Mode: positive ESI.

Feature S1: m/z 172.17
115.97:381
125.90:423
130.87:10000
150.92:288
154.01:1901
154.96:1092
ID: Best ion formula, uncertain: C10H22NO+. It comes off at 778 s. CE 35.

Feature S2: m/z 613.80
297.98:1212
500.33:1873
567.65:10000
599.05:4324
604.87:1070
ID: Likely inorganic or metal-containing ion. Confidence 0.65. The spectrum may be mixed. It comes off at 779 s. CE 35.

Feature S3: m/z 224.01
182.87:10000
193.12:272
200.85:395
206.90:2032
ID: Likely inorganic or metal-containing ion. Confidence 0.65. The spectrum may be mixed. It comes off at 790 s. CE 35.

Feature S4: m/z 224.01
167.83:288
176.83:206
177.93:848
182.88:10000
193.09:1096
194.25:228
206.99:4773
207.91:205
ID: Likely inorganic or metal-containing ion. Confidence 0.65. The spectrum may be mixed. It comes off at 795 s. CE 35.

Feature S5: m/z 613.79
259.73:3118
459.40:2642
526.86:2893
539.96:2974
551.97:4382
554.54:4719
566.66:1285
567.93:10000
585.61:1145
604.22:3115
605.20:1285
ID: Likely inorganic or metal-containing ion. Confidence 0.65. The spectrum may be mixed. It comes off at 807 s. CE 35.

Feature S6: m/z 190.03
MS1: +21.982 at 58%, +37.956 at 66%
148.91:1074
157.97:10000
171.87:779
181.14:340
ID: Likely inorganic or metal-containing ion. Confidence 0.65. It comes off at 814 s. CE 35.

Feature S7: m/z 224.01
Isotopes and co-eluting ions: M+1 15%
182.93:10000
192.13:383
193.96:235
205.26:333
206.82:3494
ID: Likely inorganic or metal-containing ion. Confidence 0.65. It comes off at 817 s. CE 35.

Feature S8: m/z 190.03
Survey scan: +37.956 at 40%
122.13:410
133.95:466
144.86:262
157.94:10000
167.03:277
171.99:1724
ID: Likely inorganic or metal-containing ion. Confidence 0.65. It comes off at 818 s. CE 35.

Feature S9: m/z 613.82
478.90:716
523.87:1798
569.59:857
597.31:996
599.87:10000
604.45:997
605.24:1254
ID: Likely inorganic or metal-containing ion. Confidence 0.65. The spectrum may be mixed. It comes off at 818 s. CE 35.

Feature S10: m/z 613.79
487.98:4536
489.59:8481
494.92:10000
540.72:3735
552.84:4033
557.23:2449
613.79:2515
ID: Likely inorganic or metal-containing ion. Confidence 0.65. It comes off at 825 s. CE 35.

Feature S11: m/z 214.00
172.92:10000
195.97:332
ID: Likely inorganic or metal-containing ion. Confidence 0.65. The spectrum may be mixed. It comes off at 836 s. CE 35.

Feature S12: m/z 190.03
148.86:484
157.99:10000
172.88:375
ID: Likely inorganic or metal-containing ion. Confidence 0.65. The spectrum may be mixed. It comes off at 841 s. CE 35.

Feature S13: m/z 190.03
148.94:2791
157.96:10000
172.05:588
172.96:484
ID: Likely inorganic or metal-containing ion. Confidence 0.65. It comes off at 844 s. CE 35.

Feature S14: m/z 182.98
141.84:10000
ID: Likely inorganic or metal-containing ion. A better scan would help confirm this. Confidence 0.78. The spectrum may be mixed. It comes off at 853 s. CE 35.

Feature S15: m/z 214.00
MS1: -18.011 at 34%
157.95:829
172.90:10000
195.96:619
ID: Likely inorganic or metal-containing ion. Confidence 0.65. It comes off at 882 s. CE 35.

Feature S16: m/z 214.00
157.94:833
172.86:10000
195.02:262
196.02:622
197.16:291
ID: Likely inorganic or metal-containing ion. Confidence 0.65. It comes off at 887 s. CE 35.

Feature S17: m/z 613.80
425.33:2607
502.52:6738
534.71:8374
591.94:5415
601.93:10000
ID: Likely inorganic or metal-containing ion. Confidence 0.65. The spectrum may be mixed. It comes off at 893 s. CE 35.

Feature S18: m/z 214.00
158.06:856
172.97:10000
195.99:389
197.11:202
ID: Likely inorganic or metal-containing ion. Confidence 0.65. It comes off at 908 s. CE 35.

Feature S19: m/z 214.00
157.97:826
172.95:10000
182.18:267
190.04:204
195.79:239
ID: Likely inorganic or metal-containing ion. Confidence 0.65. It comes off at 913 s. CE 35.

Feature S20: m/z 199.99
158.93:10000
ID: Likely inorganic or metal-containing ion. Confidence 0.65. It comes off at 931 s. CE 35.

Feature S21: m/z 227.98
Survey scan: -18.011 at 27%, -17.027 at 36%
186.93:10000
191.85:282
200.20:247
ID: Likely inorganic or metal-containing ion. Confidence 0.65. It comes off at 937 s. CE 35.

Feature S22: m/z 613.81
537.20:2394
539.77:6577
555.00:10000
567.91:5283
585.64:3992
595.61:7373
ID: Likely inorganic or metal-containing ion. Confidence 0.65. The spectrum may be mixed. It comes off at 939 s. CE 35.

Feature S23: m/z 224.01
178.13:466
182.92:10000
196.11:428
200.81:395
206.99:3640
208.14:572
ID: Likely inorganic or metal-containing ion. Confidence 0.65. It comes off at 946 s. CE 35.

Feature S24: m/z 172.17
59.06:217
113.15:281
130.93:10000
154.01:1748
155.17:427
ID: Best ion formula, uncertain: C10H22NO+. The spectrum may be mixed. It comes off at 949 s. CE 35.

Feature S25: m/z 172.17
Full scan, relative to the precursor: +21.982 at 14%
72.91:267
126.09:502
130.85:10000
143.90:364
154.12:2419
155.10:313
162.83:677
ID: Best ion formula, uncertain: C10H22NO+. It comes off at 951 s. CE 35.

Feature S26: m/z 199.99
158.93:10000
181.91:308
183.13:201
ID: Likely inorganic or metal-containing ion. Confidence 0.65. The spectrum may be mixed. It comes off at 952 s. CE 35.

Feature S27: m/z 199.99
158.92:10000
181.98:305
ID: Likely inorganic or metal-containing ion. Confidence 0.65. It comes off at 956 s. CE 35.

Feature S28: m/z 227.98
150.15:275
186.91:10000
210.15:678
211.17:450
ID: Likely inorganic or metal-containing ion. Confidence 0.65. The spectrum may be mixed. It comes off at 965 s. CE 35.

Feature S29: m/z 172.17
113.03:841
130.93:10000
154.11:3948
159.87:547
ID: Best ion formula, uncertain: C10H22NO+. It comes off at 976 s. CE 35.

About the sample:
Instrument: LTQ-FT (Thermo Fisher Scientific)
Run details: blank injection
Data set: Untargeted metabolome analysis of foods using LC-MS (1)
